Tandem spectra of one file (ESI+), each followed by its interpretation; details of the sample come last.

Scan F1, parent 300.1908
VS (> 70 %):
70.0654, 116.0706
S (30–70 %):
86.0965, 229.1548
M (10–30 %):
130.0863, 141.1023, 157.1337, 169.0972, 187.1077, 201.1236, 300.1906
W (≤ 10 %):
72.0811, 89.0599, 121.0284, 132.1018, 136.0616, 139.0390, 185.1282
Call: Tentatively Ala-Pro-Ile, CCC(C)C(NC(=O)C1CCCN1C(=O)C(C)N)C(=O)O or a related isomer (C14H25N3O4, [M+H]+). Class: Carboxylic acids and derivatives. tR 1.1 min.
Peaks:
70.0654: C4H8N+
72.0811: C4H10N+
86.0965: C5H12N+
116.0706: C5H10NO2+
121.0284: C7H5O2+
130.0863: C6H12NO2+
141.1023: C7H13N2O+
157.1337: C8H17N2O+
169.0972: C8H13N2O2+
185.1282: C9H17N2O2+
187.1077: C8H15N2O3+
201.1236: C9H17N2O3+ (C5H9NO lost)
229.1548: C11H21N2O3+ (C3H5NO lost)
300.1906: C14H26N3O4+ precursor
Possible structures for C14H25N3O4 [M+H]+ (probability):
Ala-Pro-Ile, CCC(C)C(NC(=O)C1CCCN1C(=O)C(C)N)C(=O)O 0.10
Ala-Pro-Leu, CC(C)CC(NC(=O)C1CCCN1C(=O)C(C)N)C(=O)O 0.05
something else 0.85

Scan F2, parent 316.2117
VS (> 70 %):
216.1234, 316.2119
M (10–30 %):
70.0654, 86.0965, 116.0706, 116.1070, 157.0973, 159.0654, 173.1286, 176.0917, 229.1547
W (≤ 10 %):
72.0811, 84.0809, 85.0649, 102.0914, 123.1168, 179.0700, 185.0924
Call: Tentatively COC(=O)CCC(=O)OCCN1C(C)(C)CC(O)CC1(C)C (C16H29NO5, [M+H]+). tR 1.1 min.
Peaks:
70.0654: C4H8N+
72.0811: C4H10N+
84.0809: C5H10N+
85.0649: C5H9O+
86.0965: C5H12N+
102.0914: C5H12NO+
116.0706: C5H10NO2+
116.1070: C6H14NO+
123.1168: C9H15+
159.0654: C7H11O4+
176.0917: C7H14NO4+
216.1234: C10H18NO4+
316.2119: C16H30NO5+ precursor
Possible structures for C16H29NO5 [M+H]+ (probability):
COC(=O)CCC(=O)OCCN1C(C)(C)CC(O)CC1(C)C 0.52
C=C(CC(=O)OC)OOCCN1C(C)(C)CC(O)CC1(C)C 0.04
something else 0.44

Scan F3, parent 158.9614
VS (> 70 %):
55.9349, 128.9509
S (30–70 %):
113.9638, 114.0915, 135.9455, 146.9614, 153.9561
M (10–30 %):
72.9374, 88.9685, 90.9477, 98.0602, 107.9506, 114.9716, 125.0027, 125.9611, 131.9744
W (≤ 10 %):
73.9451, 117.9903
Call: Likely inorganic or metal-containing ion. tR 1.1 min.

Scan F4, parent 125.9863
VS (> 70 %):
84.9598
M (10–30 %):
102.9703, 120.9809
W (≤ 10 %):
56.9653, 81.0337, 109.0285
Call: Probably not a sample metabolite as such: calcium adduct ion, CaC3H4NO2+. tR 1.1 min.

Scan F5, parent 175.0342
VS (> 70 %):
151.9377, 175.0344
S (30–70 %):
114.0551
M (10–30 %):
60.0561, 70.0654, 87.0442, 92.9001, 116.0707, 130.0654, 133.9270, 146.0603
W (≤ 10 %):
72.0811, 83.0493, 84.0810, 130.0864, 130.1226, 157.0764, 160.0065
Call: Likely inorganic or metal-containing ion. This scan alone may not settle the call. tR 1.1 min.

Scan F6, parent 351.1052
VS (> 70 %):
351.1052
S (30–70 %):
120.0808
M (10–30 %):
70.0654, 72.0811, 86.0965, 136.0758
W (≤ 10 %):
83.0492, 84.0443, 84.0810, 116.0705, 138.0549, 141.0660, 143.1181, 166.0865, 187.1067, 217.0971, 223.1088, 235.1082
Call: Small ions: 143.1181 C7H15N2O+, 141.0660 C6H9N2O2+, 136.0758 C8H10NO+, 120.0808 C8H10N+, 86.0965 C5H12N+, 84.0810 C5H10N+, 84.0443 C4H6NO+, 83.0492 C5H7O+, 72.0811 C4H10N+, 70.0654 C4H8N+. Commonly read as 136.0758 (tyrosine immonium), 120.0808 (phenylalanine immonium), 86.0965 (leucine or isoleucine immonium), though other structures fit. tR 1.2 min.

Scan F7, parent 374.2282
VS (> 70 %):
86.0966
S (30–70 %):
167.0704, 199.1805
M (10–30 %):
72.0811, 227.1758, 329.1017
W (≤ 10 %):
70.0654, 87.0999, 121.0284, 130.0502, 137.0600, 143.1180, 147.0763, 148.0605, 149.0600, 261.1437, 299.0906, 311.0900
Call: Ion C17H32N3O6+, likely [M+H]+ of C17H31N3O6; structure open. tR 1.2 min.
Peaks:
72.0811: C4H10N+
86.0966: C5H12N+
130.0502: C5H8NO3+
137.0600: C8H9O2+
147.0763: C5H11N2O3+
148.0605: C5H10NO4+
149.0600: C9H9O2+
167.0704: C9H11O3+
199.1805: C11H23N2O+
227.1758: C12H23N2O2+
261.1437: C11H21N2O5+
Possible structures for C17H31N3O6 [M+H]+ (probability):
Leu-Leu-Glu, CC(C)CC(N)C(=O)NC(CC(C)C)C(=O)NC(CCC(=O)O)C(=O)O 0.11
Ile-Leu-Glu, CCC(C)C(N)C(=O)NC(CC(C)C)C(=O)NC(CCC(=O)O)C(=O)O 0.06
Ile-Ile-Glu, CCC(C)C(N)C(=O)NC(C(=O)NC(CCC(=O)O)C(=O)O)C(C)CC 0.04
something else 0.79

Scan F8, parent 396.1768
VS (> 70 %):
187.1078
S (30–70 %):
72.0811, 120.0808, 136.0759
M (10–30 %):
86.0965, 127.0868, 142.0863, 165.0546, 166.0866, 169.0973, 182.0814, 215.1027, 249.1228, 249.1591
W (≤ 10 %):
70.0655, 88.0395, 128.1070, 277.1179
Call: Tentatively Asp-Val-Tyr, CC(C)C(NC(=O)C(N)CC(=O)O)C(=O)NC(Cc1ccc(O)cc1)C(=O)O or a related isomer (C18H25N3O7, [M+H]+). Class: Polypeptides. tR 1.2 min.
Peaks:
70.0655: C4H8N+
72.0811: C4H10N+
86.0965: C5H12N+
88.0395: C3H6NO2+
120.0808: C8H10N+
127.0868: C6H11N2O+
128.1070: C7H14NO+
136.0759: C8H10NO+
142.0863: C7H12NO2+
165.0546: C9H9O3+
166.0866: C9H12NO2+
169.0973: C8H13N2O2+
182.0814: C9H12NO3+
187.1078: C8H15N2O3+
215.1027: C9H15N2O4+
249.1228: C13H17N2O3+
249.1591: C14H21N2O2+
277.1179: C14H17N2O4+
Possible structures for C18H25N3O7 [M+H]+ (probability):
Asp-Val-Tyr, CC(C)C(NC(=O)C(N)CC(=O)O)C(=O)NC(Cc1ccc(O)cc1)C(=O)O 0.60
Val-Asp-Tyr, CC(C)C(N)C(=O)NC(CC(=O)O)C(=O)NC(Cc1ccc(O)cc1)C(=O)O 0.06
something else 0.34

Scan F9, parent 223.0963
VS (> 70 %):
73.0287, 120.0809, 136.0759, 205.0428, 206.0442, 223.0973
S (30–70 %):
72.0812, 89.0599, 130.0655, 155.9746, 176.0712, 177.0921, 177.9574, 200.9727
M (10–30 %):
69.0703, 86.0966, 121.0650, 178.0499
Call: Mass differences fit CH2O2 to 177.0921. Small ions: 130.0655 C9H8N+, 121.0650 C8H9O+, 120.0809 C8H10N+, 89.0599 C4H9O2+, 86.0966 C5H12N+, 73.0287 C3H5O2+, 72.0812 C4H10N+, 69.0703 C5H9+. Commonly read as 130.0655 (indole methylene), 120.0809 (phenylalanine immonium), 89.0599 (polyethylene glycol unit), though other structures fit. tR 1.2 min.

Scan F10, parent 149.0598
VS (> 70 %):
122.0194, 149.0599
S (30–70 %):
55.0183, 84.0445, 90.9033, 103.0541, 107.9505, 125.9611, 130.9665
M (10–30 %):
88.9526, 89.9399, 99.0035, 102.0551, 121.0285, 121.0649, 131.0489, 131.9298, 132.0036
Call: The ion is C9H9O2+. Some main peaks are unassigned, so the spectrum may be mixed. tR 1.2 min.

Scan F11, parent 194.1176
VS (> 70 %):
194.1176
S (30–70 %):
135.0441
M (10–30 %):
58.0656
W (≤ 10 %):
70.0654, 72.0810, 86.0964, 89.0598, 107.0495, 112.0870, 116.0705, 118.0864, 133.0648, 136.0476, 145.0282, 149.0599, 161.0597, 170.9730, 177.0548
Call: Ion C11H16NO2+, likely [M]+ of C11H16NO2; structure open. tR 1.2 min.
Peaks:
58.0656: C3H8N+
70.0654: C4H8N+
107.0495: C7H7O+ (C4H9NO lost)
133.0648: C9H9O+ (C2H7NO lost)
135.0441: C8H7O2+ (C3H9N lost)
194.1176: C11H16NO2+ precursor
Possible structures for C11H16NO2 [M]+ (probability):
(4-carboxyphenyl)methyl-trimethylazanium, C[N+](C)(C)Cc1ccc(C(=O)O)cc1 0.57
(3-carboxyphenyl)methyl-trimethylazanium, C[N+](C)(C)Cc1cccc(C(=O)O)c1 0.06
something else 0.37

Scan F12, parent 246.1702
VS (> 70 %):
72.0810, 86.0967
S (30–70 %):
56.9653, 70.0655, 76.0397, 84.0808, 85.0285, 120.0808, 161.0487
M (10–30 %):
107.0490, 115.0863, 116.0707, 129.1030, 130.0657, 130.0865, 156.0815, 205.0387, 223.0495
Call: Ion formula probably C12H24NO4+. tR 1.3 min.
Peaks:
70.0655: C4H8N+
72.0810: C4H10N+
76.0397: C2H6NO2+
84.0808: C5H10N+
85.0285: C4H5O2+
86.0967: C5H12N+
107.0490: C7H7O+
116.0707: C5H10NO2+
120.0808: C8H10N+
130.0657: C9H8N+
130.0865: C6H12NO2+

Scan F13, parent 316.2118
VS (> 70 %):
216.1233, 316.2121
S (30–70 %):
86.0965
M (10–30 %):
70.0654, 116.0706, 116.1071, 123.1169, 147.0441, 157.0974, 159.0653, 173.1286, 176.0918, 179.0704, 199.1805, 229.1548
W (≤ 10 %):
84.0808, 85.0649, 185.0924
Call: Tentatively COC(=O)CCC(=O)OCCN1C(C)(C)CC(O)CC1(C)C (C16H29NO5, [M+H]+). tR 1.3 min.
Peaks:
70.0654: C4H8N+
84.0808: C5H10N+
85.0649: C5H9O+
86.0965: C5H12N+
116.0706: C5H10NO2+
116.1071: C6H14NO+
123.1169: C9H15+
147.0441: C9H7O2+
159.0653: C7H11O4+
176.0918: C7H14NO4+
216.1233: C10H18NO4+
316.2121: C16H30NO5+ precursor
Possible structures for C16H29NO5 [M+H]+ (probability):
COC(=O)CCC(=O)OCCN1C(C)(C)CC(O)CC1(C)C 0.54
C=C(CC(=O)OC)OOCCN1C(C)(C)CC(O)CC1(C)C 0.04
something else 0.42

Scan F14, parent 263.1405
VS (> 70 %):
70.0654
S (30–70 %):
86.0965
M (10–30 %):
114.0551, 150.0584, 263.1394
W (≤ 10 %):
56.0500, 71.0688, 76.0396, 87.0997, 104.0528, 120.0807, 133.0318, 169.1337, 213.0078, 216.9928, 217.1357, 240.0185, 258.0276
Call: Ion C11H23N2O3S+, likely [M+H]+ of C11H22N2O3S; structure open. Class: Carboxylic acids and derivatives. tR 1.3 min.
Peaks:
70.0654: C4H8N+
86.0965: C5H12N+
114.0551: C5H8NO2+
150.0584: C5H12NO2S+
Possible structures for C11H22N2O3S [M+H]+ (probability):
Leu-met, CSCCC(NC(=O)C(N)CC(C)C)C(=O)O 0.17
H-Ile-Met-OH, CCC(C)C(N)C(=O)NC(CCSC)C(=O)O 0.07
something else 0.76

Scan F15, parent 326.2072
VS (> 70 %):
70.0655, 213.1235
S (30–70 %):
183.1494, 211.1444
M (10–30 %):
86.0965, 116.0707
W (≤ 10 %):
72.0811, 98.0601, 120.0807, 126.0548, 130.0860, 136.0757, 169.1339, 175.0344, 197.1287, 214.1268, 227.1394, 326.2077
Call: Tentatively Ile-Pro-Pro, CCC(C)C(N)C(=O)N1CCCC1C(=O)N1CCCC1C(=O)O or a related isomer (C16H27N3O4, [M+H]+). Class: Polypeptides. tR 1.3 min.
Peaks:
70.0655: C4H8N+
86.0965: C5H12N+
98.0601: C5H8NO+
116.0707: C5H10NO2+
126.0548: C6H8NO2+
183.1494: C10H19N2O+
211.1444: C11H19N2O2+
213.1235: C10H17N2O3+
227.1394: C11H19N2O3+ (C5H9NO lost)
326.2077: C16H28N3O4+ precursor
Possible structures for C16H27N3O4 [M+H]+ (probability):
Ile-Pro-Pro, CCC(C)C(N)C(=O)N1CCCC1C(=O)N1CCCC1C(=O)O 0.56
Leu-Pro-Pro, CC(C)CC(N)C(=O)N1CCCC1C(=O)N1CCCC1C(=O)O 0.13
something else 0.31

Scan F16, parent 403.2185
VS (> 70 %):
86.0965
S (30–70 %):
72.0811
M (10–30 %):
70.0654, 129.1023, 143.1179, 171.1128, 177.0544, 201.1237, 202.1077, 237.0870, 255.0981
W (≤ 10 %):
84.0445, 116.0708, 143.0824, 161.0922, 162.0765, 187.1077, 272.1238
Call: Ion formula probably C17H31N4O7+. This scan alone may not settle the call. tR 1.3 min.
Peaks:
70.0654: C4H8N+
72.0811: C4H10N+
84.0445: C4H6NO+
86.0965: C5H12N+
116.0708: C5H10NO2+
129.1023: C6H13N2O+
143.0824: C6H11N2O2+
143.1179: C7H15N2O+
161.0922: C6H13N2O3+
162.0765: C6H12NO4+
171.1128: C8H15N2O2+
177.0544: C10H9O3+
187.1077: C8H15N2O3+
201.1237: C9H17N2O3+
202.1077: C9H16NO4+
255.0981: C11H15N2O5+
272.1238: C11H18N3O5+

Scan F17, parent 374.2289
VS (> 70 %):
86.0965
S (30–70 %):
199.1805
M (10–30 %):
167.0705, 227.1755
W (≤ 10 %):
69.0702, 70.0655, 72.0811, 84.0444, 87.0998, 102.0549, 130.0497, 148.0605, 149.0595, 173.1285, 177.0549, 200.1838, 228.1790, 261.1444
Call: Tentatively Ile-Ile-Glu, CCC(C)C(N)C(=O)NC(C(=O)NC(CCC(=O)O)C(=O)O)C(C)CC or a related isomer (C17H31N3O6, [M+H]+). tR 1.4 min.
Peaks:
86.0965: C5H12N+
148.0605: C5H10NO4+
167.0705: C9H11O3+
177.0549: C10H9O3+
199.1805: C11H23N2O+
227.1755: C12H23N2O2+
261.1444: C11H21N2O5+
Possible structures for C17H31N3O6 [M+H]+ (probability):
Ile-Ile-Glu, CCC(C)C(N)C(=O)NC(C(=O)NC(CCC(=O)O)C(=O)O)C(C)CC 0.16
Leu-Leu-Glu, CC(C)CC(N)C(=O)NC(CC(C)C)C(=O)NC(CCC(=O)O)C(=O)O 0.10
Ile-Leu-Glu, CCC(C)C(N)C(=O)NC(CC(C)C)C(=O)NC(CCC(=O)O)C(=O)O 0.07
Leu-Ile-Glu, CCC(C)C(NC(=O)C(N)CC(C)C)C(=O)NC(CCC(=O)O)C(=O)O 0.05
something else 0.62

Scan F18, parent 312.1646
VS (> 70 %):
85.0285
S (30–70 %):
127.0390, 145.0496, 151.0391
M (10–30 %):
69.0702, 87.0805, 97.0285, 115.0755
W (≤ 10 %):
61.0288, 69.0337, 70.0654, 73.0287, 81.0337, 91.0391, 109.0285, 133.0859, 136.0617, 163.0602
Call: Ion C12H26NO8+, likely [M+NH4]+ of C12H22O8; structure open. This scan alone may not settle the call. tR 1.4 min.
Peaks:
61.0288: C2H5O2+
69.0337: C4H5O+
69.0702: C5H9+
73.0287: C3H5O2+
81.0337: C5H5O+
85.0285: C4H5O2+
87.0805: C5H11O+
91.0391: C3H7O3+
97.0285: C5H5O2+
109.0285: C6H5O2+
115.0755: C6H11O2+
127.0390: C6H7O3+
133.0859: C6H13O3+
145.0496: C6H9O4+
151.0391: C8H7O3+
163.0602: C6H11O5+

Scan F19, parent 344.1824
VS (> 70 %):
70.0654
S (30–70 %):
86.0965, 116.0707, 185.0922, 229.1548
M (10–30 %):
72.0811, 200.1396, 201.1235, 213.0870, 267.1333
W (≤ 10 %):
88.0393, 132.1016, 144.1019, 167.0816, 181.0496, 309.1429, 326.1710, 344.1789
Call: Tentatively Asp-Pro-Ile, CCC(C)C(NC(=O)C1CCCN1C(=O)C(N)CC(=O)O)C(=O)O or a related isomer (C15H25N3O6, [M+H]+). tR 1.4 min.
Peaks:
70.0654: C4H8N+
72.0811: C4H10N+
86.0965: C5H12N+
88.0393: C3H6NO2+
116.0707: C5H10NO2+
132.1016: C6H14NO2+
144.1019: C7H14NO2+
167.0816: C8H11N2O2+
181.0496: C9H9O4+
185.0922: C8H13N2O3+
200.1396: C9H18N3O2+
201.1235: C9H17N2O3+
213.0870: C9H13N2O4+
229.1548: C11H21N2O3+
267.1333: C13H19N2O4+ (C2H7NO2 lost)
326.1710: C15H24N3O5+ (H2O lost)
344.1789: C15H26N3O6+ precursor
Possible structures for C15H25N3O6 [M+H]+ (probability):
Asp-Pro-Ile, CCC(C)C(NC(=O)C1CCCN1C(=O)C(N)CC(=O)O)C(=O)O 0.24
Asp-Pro-Leu, CC(C)CC(NC(=O)C1CCCN1C(=O)C(N)CC(=O)O)C(=O)O 0.05
Asp-Ile-Pro, CCC(C)C(NC(=O)C(N)CC(=O)O)C(=O)N1CCCC1C(=O)O 0.04
Pro-Asp-Ile, CCC(C)C(NC(=O)C(CC(=O)O)NC(=O)C1CCCN1)C(=O)O 0.03
something else 0.64

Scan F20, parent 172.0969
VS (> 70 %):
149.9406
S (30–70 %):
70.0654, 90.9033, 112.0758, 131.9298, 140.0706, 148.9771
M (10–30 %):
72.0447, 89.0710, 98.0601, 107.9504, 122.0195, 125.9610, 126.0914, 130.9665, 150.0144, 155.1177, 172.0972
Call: Ion C8H14NO3+, likely [M+H]+ of C8H13NO3; structure open. Some main peaks are unassigned, so the spectrum may be mixed. tR 1.4 min.

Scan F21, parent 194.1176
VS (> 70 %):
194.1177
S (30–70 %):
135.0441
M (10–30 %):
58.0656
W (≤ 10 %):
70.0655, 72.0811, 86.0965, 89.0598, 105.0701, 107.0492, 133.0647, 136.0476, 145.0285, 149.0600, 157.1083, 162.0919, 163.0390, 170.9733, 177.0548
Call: Ion C11H16NO2+, likely [M]+ of C11H16NO2; structure open. tR 1.4 min.
Peaks:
58.0656: C3H8N+
70.0655: C4H8N+
86.0965: C5H12N+
105.0701: C8H9+ (C3H7NO2 lost)
107.0492: C7H7O+ (C4H9NO lost)
135.0441: C8H7O2+ (C3H9N lost)
162.0919: C10H12NO+ (CH4O lost)
194.1177: C11H16NO2+ precursor
Possible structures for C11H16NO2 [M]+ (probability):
(4-carboxyphenyl)methyl-trimethylazanium, C[N+](C)(C)Cc1ccc(C(=O)O)cc1 0.55
(3-carboxyphenyl)methyl-trimethylazanium, C[N+](C)(C)Cc1cccc(C(=O)O)c1 0.06
something else 0.39

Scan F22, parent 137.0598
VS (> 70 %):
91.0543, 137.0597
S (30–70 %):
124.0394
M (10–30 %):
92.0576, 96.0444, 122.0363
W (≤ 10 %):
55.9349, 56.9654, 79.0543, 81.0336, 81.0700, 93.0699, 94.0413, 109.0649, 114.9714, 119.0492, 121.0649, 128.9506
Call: Ion C8H9O2+, likely [M+H]+ of C8H8O2; structure open. tR 1.5 min.
Peaks:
81.0700: C6H9+ (C2O2 lost)
91.0543: C7H7+ (CH2O2 lost)
122.0363: C7H6O2+•
137.0597: C8H9O2+ precursor

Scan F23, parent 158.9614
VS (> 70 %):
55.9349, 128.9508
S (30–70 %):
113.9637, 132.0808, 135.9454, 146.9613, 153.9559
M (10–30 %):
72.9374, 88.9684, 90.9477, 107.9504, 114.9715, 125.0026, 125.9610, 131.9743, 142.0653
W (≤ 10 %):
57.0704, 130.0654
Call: Likely inorganic or metal-containing ion. tR 1.5 min.

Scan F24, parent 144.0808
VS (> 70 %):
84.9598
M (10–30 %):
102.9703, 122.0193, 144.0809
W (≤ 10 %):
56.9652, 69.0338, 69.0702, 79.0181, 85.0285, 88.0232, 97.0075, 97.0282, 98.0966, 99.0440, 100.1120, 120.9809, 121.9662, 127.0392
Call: Ion formula probably C10H10N+. Some main peaks are unassigned, so the spectrum may be mixed. tR 1.5 min.

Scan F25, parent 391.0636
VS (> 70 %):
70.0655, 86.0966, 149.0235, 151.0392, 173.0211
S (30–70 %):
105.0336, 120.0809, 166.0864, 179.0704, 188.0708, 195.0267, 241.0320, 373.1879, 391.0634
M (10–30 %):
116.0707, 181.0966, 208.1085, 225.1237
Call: Small ions: 120.0809 C8H10N+, 116.0707 C5H10NO2+, 86.0966 C5H12N+, 70.0655 C4H8N+. Commonly read as 120.0809 (phenylalanine immonium), 86.0966 (leucine or isoleucine immonium), 70.0655 (proline immonium), though other structures fit. tR 1.7 min.

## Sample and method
Source given for the study: environmental samples
Acquired on: Q Exactive
Preparation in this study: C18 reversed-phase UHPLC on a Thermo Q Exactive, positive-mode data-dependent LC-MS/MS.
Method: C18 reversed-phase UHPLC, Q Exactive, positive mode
Dataset: EMP 500 Metabolomics
MassIVE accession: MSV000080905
